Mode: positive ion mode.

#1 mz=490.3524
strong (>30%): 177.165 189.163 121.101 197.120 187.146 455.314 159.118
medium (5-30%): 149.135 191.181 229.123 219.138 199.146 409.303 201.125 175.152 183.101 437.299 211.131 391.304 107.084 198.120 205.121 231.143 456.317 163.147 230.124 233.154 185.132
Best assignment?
Ion formula probably C29H48NO5+. Retention 336 s.

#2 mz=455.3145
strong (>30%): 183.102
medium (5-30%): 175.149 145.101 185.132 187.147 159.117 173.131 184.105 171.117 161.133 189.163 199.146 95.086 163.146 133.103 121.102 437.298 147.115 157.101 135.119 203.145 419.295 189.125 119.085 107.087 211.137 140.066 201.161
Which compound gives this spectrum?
Composition C29H43O4+; not identified further. A better scan would help confirm this. (p = 0.93). Retention 340 s.
Peak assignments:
  95.086 C7H11+
  119.085 C9H11+
  145.101 C11H13+
  157.101 C12H13+
  159.117 C12H15+
  161.133 C12H17+
  171.117 C13H15+
  175.149 C13H19+
  183.102 C10H15O3+
  185.132 C14H17+
  189.163 C14H21+
  419.295 C29H39O2+ (loss of 2 H2O)

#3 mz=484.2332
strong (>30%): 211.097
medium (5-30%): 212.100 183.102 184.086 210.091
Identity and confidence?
[M+H]+ of C28H29N5O3; a weak lead is CN(C(=O)Oc1cccc(-c2ccc(N3CCOCC3)cc2)c1)C1(c2ccnc(C#N)n2)CCCC1 or something close to it. (p = 0.51). Retention 345 s.
Peak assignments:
  183.102 C10H15O3+
  184.086 C11H10N3+
  210.091 C14H12NO+
  211.097 C12H11N4+

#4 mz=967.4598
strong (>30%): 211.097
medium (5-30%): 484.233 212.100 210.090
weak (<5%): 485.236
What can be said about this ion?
C56H59N10O6+; most likely C28H29N5O3 as [2M+H]+. No structure assigned. This ion alone may not settle the call. (p = 0.72). Retention 345 s.

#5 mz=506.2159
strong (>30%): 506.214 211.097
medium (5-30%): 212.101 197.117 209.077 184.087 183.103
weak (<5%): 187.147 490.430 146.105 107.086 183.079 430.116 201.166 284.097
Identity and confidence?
C28H29N5NaO3+; most likely C28H29N5O3 as [M+Na]+. No structure assigned. This ion alone may not settle the call. (p = 0.74). Retention 345 s.
Peak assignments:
  183.103 C10H15O3+
  184.087 C11H10N3+
  197.117 C11H17O3+
  506.214 C28H29N5NaO3+ precursor

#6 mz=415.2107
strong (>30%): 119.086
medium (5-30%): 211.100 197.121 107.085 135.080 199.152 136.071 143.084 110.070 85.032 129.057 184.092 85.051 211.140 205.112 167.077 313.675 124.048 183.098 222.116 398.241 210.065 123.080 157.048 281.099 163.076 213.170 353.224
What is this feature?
Composition C24H31O6+; not identified further. A better scan would help confirm this. (p = 0.90). Retention 345 s.
Peak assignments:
  107.085 C8H11+
  119.086 C9H11+
  123.080 C8H11O+
  135.080 C9H11O+
  163.076 C10H11O2+

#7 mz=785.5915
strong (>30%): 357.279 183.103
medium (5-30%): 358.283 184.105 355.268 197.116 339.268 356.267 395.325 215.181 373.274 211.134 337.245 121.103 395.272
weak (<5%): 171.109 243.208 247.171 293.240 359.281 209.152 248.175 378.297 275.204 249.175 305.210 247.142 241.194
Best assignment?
Composition C48H81O8+; not identified further. Retention 360 s.

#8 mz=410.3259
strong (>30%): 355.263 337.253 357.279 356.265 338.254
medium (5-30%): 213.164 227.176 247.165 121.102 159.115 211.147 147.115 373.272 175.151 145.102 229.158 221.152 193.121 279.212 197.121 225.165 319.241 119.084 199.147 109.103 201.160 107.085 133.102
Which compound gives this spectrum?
Composition C24H44NO4+; not identified further. A better scan would help confirm this. Some main peaks are unassigned, so the spectrum may be mixed. Retention 360 s.

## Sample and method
Source: Mus musculus
Mass spectrometer: impact
Study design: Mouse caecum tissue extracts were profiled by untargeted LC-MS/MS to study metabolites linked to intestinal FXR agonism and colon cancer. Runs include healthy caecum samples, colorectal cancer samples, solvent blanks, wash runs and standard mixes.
Sample metadata: extract: methanol-water (1:1); method: C18 RP-UHPLC, Bruker Maxis Impact, positive ESI; health: healthy; material: caecum tissue
Title: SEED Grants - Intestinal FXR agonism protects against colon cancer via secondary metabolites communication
